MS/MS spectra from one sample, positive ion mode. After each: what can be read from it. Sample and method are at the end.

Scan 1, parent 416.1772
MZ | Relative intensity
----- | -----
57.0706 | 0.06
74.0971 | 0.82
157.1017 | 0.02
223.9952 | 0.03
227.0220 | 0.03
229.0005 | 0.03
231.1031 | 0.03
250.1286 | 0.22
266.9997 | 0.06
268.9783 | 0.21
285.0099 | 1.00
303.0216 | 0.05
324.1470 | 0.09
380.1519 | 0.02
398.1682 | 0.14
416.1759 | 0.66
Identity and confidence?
Likely siloxane background ion. (p = 0.95). Elutes at 278 s.

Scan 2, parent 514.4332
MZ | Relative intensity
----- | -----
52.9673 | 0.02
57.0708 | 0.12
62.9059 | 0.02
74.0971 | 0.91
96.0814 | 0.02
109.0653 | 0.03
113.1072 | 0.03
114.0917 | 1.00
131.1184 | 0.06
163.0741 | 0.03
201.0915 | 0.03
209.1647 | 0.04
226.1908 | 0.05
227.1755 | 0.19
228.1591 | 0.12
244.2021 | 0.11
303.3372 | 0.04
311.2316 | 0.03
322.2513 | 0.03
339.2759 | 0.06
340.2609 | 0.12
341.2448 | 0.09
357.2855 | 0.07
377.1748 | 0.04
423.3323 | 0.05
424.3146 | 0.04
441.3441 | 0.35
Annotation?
Small ions: 131.1184 C6H15N2O+, 114.0917 C6H12NO+, 74.0971 C4H12N+. Formula candidates: C27H56N5O4+ 0.26. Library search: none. Elutes at 278 s.

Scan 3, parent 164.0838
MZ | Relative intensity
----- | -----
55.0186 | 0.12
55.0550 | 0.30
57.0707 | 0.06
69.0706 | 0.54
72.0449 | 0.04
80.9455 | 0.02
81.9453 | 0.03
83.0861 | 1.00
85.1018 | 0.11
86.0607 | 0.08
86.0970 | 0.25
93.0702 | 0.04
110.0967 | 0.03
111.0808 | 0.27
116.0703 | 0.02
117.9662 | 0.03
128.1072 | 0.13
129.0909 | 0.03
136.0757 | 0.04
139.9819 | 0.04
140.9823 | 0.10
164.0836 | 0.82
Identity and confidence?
Mass differences fit HCl to 128.1072. Small ions: 128.1072 C7H14NO+, 111.0808 C7H11O+, 86.0970 C5H12N+, 86.0607 C4H8NO+, 85.1018 C6H13+, 83.0861 C6H11+, 69.0706 C5H9+. Often a marker: 86.0970 (leucine or isoleucine immonium); isomers are possible. Formula candidates: C7H15ClNO+ 0.12. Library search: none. Elutes at 279 s.

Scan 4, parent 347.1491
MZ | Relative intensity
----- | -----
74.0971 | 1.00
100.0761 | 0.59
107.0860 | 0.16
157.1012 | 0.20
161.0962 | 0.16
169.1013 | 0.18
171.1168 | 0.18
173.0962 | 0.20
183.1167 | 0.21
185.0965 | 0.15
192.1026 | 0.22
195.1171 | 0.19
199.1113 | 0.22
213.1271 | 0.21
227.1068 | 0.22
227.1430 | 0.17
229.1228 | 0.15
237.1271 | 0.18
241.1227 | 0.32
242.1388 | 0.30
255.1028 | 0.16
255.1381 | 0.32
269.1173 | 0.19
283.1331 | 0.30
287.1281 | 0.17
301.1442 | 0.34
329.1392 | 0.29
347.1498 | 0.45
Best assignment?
C19H23O6+; most likely C19H22O6 as [M+H]+. No structure assigned. (p = 0.90). Elutes at 280 s.
Assigned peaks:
m/z 107.0860 C8H11+
m/z 157.1012 C12H13+
m/z 161.0962 C11H13O+
m/z 169.1013 C13H13+
m/z 171.1168 C13H15+
m/z 173.0962 C12H13O+
m/z 183.1167 C14H15+
m/z 185.0965 C13H13O+
m/z 195.1171 C15H15+
m/z 213.1271 C15H17O+
m/z 227.1068 C15H15O2+
m/z 227.1430 C16H19O+
m/z 229.1228 C15H17O2+
m/z 241.1227 C16H17O2+
m/z 255.1028 C16H15O3+ (loss of C3H8O3)
m/z 255.1381 C17H19O2+ (loss of C2H4O4)
m/z 269.1173 C17H17O3+ (loss of C2H6O3)
m/z 283.1331 C18H19O3+ (loss of CH2O2 + H2O)
m/z 287.1281 C17H19O4+ (loss of C2H4O2)
m/z 301.1442 C18H21O4+ (loss of CH2O2)
m/z 329.1392 C19H21O5+ (loss of H2O)
m/z 347.1498 C19H23O6+ (precursor)

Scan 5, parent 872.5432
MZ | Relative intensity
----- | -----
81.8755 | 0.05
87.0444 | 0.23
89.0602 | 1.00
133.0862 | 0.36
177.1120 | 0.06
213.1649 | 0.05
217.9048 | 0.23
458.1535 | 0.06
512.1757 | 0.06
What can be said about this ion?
Likely OCCOCCOCCOCCOCCOCCOCCOCCOCCOCCOCCOCCOCCOCCOCCOCCOCCOCCOCCO (C38H78O20, [M+NH4]+). (p = 0.71). Elutes at 281 s.
Structure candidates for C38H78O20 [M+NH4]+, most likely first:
0.71 OCCOCCOCCOCCOCCOCCOCCOCCOCCOCCOCCOCCOCCOCCOCCOCCOCCOCCOCCO
0.29 none of these
Assigned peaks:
m/z 87.0444 C4H7O2+
m/z 89.0602 C4H9O2+
m/z 133.0862 C6H13O3+
m/z 177.1120 C8H17O4+
m/z 213.1649 C16H21+

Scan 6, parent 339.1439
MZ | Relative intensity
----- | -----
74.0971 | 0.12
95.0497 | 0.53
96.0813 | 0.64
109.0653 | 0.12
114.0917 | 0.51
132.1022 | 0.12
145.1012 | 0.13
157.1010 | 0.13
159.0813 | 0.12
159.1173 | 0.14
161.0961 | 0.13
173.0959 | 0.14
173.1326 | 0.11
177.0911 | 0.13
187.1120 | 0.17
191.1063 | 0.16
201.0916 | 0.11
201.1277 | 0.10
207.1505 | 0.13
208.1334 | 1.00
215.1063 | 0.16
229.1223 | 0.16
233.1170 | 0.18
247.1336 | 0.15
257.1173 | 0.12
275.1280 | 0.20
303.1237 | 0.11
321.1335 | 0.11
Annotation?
C17H23O7+; most likely C17H22O7 as [M+H]+. No structure assigned. (p = 0.93). Elutes at 283 s.
Assigned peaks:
m/z 95.0497 C6H7O+
m/z 109.0653 C7H9O+
m/z 145.1012 C11H13+
m/z 157.1010 C12H13+
m/z 159.0813 C11H11O+
m/z 159.1173 C12H15+
m/z 161.0961 C11H13O+
m/z 173.0959 C12H13O+
m/z 173.1326 C13H17+
m/z 177.0911 C11H13O2+
m/z 187.1120 C13H15O+
m/z 201.0916 C13H13O2+
m/z 201.1277 C14H17O+
m/z 229.1223 C15H17O2+
m/z 247.1336 C15H19O3+ (loss of C2H4O4)
m/z 257.1173 C16H17O3+ (loss of CH6O4)
m/z 275.1280 C16H19O4+ (loss of CH2O2 + H2O)
m/z 303.1237 C17H19O5+ (loss of 2 H2O)
m/z 321.1335 C17H21O6+ (loss of H2O)

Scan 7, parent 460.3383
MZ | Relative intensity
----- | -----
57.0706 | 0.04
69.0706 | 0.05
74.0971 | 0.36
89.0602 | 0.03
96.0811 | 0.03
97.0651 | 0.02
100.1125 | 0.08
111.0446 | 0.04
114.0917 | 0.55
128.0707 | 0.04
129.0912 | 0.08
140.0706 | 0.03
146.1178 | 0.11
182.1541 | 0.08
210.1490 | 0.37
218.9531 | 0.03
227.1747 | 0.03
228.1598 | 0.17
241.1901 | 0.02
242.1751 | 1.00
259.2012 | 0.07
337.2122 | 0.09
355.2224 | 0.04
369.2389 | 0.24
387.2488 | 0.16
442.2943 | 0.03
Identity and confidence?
C23H46N3O6+; most likely C23H42N2O6 as [M+NH4]+. No structure assigned. (p = 0.73). Elutes at 285 s.
Assigned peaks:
m/z 69.0706 C5H9+
m/z 74.0971 C4H12N+
m/z 100.1125 C6H14N+
m/z 111.0446 C6H7O2+
m/z 114.0917 C6H12NO+
m/z 129.0912 C7H13O2+
m/z 146.1178 C7H16NO2+
m/z 182.1541 C11H20NO+
m/z 210.1490 C12H20NO2+
m/z 228.1598 C12H22NO3+
m/z 242.1751 C13H24NO3+

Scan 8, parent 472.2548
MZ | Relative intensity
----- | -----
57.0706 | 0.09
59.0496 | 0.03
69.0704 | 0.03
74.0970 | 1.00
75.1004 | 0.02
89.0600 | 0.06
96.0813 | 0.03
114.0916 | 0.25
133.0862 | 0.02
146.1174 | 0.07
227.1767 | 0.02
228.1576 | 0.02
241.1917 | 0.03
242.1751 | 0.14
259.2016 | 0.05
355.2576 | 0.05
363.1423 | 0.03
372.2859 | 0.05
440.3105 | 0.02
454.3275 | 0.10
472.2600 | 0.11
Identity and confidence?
Small ions: 114.0916 C6H12NO+, 89.0600 C4H9O2+, 74.0970 C4H12N+, 57.0706 C4H9+. No confident formula. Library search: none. Elutes at 286 s.

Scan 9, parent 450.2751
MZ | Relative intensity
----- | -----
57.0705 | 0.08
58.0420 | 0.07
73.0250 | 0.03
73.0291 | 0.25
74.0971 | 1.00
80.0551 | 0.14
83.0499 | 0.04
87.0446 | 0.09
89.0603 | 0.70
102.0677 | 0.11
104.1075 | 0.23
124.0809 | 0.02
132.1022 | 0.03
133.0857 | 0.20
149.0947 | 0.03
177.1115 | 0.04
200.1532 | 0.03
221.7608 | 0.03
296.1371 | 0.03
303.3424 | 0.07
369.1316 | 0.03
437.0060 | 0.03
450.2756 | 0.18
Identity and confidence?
Small ions: 104.1075 C5H14NO+, 89.0603 C4H9O2+, 87.0446 C4H7O2+, 74.0971 C4H12N+, 73.0291 C3H5O2+, 57.0705 C4H9+. Often a marker: 104.1075 (choline), 89.0603 (polyethylene glycol unit); isomers are possible. No confident formula. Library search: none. Elutes at 286 s.

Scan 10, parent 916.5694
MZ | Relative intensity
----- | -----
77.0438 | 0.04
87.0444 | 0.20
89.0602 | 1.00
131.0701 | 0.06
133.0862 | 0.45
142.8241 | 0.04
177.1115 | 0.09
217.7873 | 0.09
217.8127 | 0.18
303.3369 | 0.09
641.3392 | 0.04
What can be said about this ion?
Likely OCCOCCOCCOCCOCCOCCOCCOCCOCCOCCOCCOCCOCCOCCOCCOCCOCCOCCOCCOCCO (C40H82O21, [M+NH4]+). Likely class: Organooxygen compounds. (p = 0.75). Elutes at 286 s.
Structure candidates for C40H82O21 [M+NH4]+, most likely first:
0.75 OCCOCCOCCOCCOCCOCCOCCOCCOCCOCCOCCOCCOCCOCCOCCOCCOCCOCCOCCOCCO
0.25 none of these
Assigned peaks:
m/z 87.0444 C4H7O2+
m/z 89.0602 C4H9O2+
m/z 131.0701 C6H11O3+
m/z 133.0862 C6H13O3+

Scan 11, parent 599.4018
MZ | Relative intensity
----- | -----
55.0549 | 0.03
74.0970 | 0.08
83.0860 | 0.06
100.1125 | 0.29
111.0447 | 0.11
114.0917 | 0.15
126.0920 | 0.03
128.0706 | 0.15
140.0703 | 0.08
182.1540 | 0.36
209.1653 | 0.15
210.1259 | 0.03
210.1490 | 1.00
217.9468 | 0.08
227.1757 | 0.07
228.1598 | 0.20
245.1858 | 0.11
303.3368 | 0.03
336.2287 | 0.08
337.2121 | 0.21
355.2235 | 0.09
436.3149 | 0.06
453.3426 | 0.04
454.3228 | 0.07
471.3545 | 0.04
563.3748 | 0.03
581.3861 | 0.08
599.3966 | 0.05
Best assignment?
[M+H]+ of C30H54N4O8; a weak lead is O=C(O)CCCCCNC(=O)CCCCCNC(=O)CCCCCNC(=O)CCCCCNC(=O)CCCCC(=O)O or something close to it. Likely class: Fatty Acyls. (p = 0.52). Elutes at 286 s.
Structure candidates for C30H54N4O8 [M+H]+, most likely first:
0.13 O=C(O)CCCCCNC(=O)CCCCCNC(=O)CCCCCNC(=O)CCCCCNC(=O)CCCCC(=O)O
0.87 none of these
Assigned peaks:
m/z 74.0970 C4H12N+
m/z 83.0860 C6H11+
m/z 100.1125 C6H14N+
m/z 111.0447 C6H7O2+
m/z 114.0917 C6H12NO+
m/z 128.0706 C6H10NO2+
m/z 140.0703 C7H10NO2+
m/z 182.1540 C11H20NO+
m/z 209.1653 C12H21N2O+
m/z 210.1490 C12H20NO2+
m/z 227.1757 C12H23N2O2+
m/z 228.1598 C12H22NO3+
m/z 245.1858 C12H25N2O3+
m/z 336.2287 C18H30N3O3+
m/z 355.2235 C18H31N2O5+
m/z 599.3966 C30H55N4O8+ (precursor)

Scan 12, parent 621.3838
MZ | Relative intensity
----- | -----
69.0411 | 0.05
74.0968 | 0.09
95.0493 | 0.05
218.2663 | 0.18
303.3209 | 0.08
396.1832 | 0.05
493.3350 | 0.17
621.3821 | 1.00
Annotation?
Composition C30H54N4NaO8+; not identified further. Another ion of the same compound would help confirm this. Elutes at 287 s.

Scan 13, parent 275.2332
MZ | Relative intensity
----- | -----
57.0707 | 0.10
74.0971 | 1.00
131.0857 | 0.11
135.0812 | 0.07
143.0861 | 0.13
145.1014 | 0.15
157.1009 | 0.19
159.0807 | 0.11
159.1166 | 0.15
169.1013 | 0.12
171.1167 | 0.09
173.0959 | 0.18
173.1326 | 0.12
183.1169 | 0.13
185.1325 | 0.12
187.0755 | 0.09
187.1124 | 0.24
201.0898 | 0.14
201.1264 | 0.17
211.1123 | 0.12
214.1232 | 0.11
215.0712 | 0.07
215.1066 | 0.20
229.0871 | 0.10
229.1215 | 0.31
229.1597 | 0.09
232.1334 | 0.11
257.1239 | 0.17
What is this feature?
Small ions: 74.0971 C4H12N+. No confident formula. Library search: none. Elutes at 289 s.

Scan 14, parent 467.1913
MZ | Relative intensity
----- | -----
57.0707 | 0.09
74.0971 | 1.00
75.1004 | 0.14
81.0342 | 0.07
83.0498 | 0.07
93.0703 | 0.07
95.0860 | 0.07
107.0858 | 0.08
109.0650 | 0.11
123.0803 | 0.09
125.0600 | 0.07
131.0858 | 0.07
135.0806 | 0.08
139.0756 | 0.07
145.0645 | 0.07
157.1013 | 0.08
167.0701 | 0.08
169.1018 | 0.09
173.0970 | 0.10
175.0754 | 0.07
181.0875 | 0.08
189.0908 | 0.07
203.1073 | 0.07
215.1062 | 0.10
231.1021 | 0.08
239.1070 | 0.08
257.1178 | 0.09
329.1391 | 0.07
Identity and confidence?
Ion formula probably C23H31O10+. Another ion of the same compound would help confirm this. Much of the strong signal is not assigned to this ion. Elutes at 291 s.

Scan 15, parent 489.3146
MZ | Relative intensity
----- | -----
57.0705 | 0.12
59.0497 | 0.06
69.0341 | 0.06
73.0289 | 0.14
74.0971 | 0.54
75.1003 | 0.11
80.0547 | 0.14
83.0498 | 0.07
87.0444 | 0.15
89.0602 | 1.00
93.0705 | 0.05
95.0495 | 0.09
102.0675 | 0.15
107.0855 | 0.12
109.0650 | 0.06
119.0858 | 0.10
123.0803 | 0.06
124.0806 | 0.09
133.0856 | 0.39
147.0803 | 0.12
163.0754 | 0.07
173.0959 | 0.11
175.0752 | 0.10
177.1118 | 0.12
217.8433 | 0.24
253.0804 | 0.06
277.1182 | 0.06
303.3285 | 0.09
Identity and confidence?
Ion formula probably C29H46O4P+. The call may need more than this one scan. Elutes at 292 s.

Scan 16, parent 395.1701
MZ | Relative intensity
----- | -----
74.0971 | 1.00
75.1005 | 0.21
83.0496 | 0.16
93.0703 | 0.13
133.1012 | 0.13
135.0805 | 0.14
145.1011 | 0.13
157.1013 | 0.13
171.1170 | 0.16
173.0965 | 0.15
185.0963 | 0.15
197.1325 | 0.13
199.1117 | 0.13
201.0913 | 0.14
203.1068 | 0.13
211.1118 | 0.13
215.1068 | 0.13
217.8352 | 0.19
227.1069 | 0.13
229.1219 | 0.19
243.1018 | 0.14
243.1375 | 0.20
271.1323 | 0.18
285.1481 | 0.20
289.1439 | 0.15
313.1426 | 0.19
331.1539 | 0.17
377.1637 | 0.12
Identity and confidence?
C20H27O8+; most likely C20H26O8 as [M+H]+. No structure assigned. (p = 0.92). Elutes at 293 s.
Structure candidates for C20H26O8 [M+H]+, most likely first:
0.09 Glaucarubolone, CC1=CC(=O)C(O)C2(C)C1CC1OC(=O)C(O)C3C(C)C(O)C4(O)OCC13C42
0.04 CC1COC2CC34C5CC(C(C)(C)C)C36C(OC(=O)C6O)OC4(C(=O)O5)C12O
0.03 Samaderine E, CC1=CC(=O)C(O)C2(C)C1CC1OC(=O)CC3(O)C4(C)OCC13C2C(O)C4O
0.84 none of these
Assigned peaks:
m/z 83.0496 C5H7O+
m/z 93.0703 C7H9+
m/z 133.1012 C10H13+
m/z 135.0805 C9H11O+
m/z 145.1011 C11H13+
m/z 157.1013 C12H13+
m/z 171.1170 C13H15+
m/z 173.0965 C12H13O+
m/z 185.0963 C13H13O+
m/z 197.1325 C15H17+
m/z 199.1117 C14H15O+
m/z 201.0913 C13H13O2+
m/z 203.1068 C13H15O2+
m/z 211.1118 C15H15O+
m/z 215.1068 C14H15O2+
m/z 227.1069 C15H15O2+
m/z 243.1018 C15H15O3+
m/z 289.1439 C17H21O4+

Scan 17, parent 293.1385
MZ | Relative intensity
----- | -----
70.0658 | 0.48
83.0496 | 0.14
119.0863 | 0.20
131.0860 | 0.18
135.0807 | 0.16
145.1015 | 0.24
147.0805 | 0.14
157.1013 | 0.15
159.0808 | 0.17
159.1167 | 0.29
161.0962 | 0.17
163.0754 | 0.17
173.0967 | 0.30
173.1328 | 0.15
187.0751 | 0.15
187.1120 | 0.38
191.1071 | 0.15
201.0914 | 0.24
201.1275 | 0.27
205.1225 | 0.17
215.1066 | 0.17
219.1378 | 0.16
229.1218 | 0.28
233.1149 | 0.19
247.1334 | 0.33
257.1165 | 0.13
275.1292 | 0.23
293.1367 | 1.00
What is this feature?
Mass differences fit H2O to 275.1292, CH2O2 to 247.1334, C5H8O4 to 161.0962, C6H10O5 to 131.0860. Small ions: 173.1328 C13H17+, 161.0962 C11H13O+, 157.1013 C12H13+, 147.0805 C10H11O+, 145.1015 C11H13+, 135.0807 C9H11O+, 131.0860 C10H11+, 119.0863 C9H11+, 83.0496 C5H7O+, 70.0658 C4H8N+. Often a marker: 70.0658 (proline immonium); isomers are possible. No confident formula. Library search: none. Elutes at 294 s.

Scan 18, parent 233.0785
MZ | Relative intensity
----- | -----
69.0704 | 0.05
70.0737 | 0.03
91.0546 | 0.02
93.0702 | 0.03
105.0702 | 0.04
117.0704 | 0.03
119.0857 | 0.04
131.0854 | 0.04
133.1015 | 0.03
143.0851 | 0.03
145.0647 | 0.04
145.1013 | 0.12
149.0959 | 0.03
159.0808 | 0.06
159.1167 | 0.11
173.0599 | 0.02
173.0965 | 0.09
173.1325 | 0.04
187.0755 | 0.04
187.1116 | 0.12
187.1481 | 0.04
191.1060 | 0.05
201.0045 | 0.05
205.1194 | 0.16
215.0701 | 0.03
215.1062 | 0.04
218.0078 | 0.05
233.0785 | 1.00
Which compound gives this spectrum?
C11H14NaO4+; most likely C11H14O4 as [M+Na]+. No structure assigned. Elutes at 295 s.

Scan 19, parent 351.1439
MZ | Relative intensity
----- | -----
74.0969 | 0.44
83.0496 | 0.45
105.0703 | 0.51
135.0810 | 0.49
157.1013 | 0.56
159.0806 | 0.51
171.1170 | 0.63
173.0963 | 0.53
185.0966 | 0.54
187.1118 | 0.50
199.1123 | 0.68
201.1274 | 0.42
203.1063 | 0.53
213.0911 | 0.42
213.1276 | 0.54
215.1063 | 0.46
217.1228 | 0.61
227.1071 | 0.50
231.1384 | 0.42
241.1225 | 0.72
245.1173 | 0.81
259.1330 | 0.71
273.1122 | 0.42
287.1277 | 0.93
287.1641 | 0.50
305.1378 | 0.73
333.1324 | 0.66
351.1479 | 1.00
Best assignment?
C18H23O7+; most likely C18H22O7 as [M+H]+. No structure assigned. (p = 0.96). Elutes at 296 s.
Assigned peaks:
m/z 83.0496 C5H7O+
m/z 105.0703 C8H9+
m/z 135.0810 C9H11O+
m/z 157.1013 C12H13+
m/z 159.0806 C11H11O+
m/z 171.1170 C13H15+
m/z 173.0963 C12H13O+
m/z 185.0966 C13H13O+
m/z 187.1118 C13H15O+
m/z 199.1123 C14H15O+
m/z 201.1274 C14H17O+
m/z 203.1063 C13H15O2+
m/z 213.0911 C14H13O2+
m/z 213.1276 C15H17O+
m/z 217.1228 C14H17O2+
m/z 227.1071 C15H15O2+
m/z 231.1384 C15H19O2+
m/z 241.1225 C16H17O2+
m/z 245.1173 C15H17O3+
m/z 259.1330 C16H19O3+ (loss of C2H4O4)
m/z 273.1122 C16H17O4+ (loss of C2H6O3)
m/z 351.1479 C18H23O7+ (precursor)

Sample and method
Source given for the study: environmental samples
Instrument: Q Exactive HF
Preparation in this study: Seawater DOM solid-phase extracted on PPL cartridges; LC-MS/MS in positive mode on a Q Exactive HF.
Material: seawater dissolved organic matter
Method: LC-MS/MS positive mode, Q Exactive HF
Extract: PPL solid-phase extraction
Setting: incubation experiment E1
Dataset: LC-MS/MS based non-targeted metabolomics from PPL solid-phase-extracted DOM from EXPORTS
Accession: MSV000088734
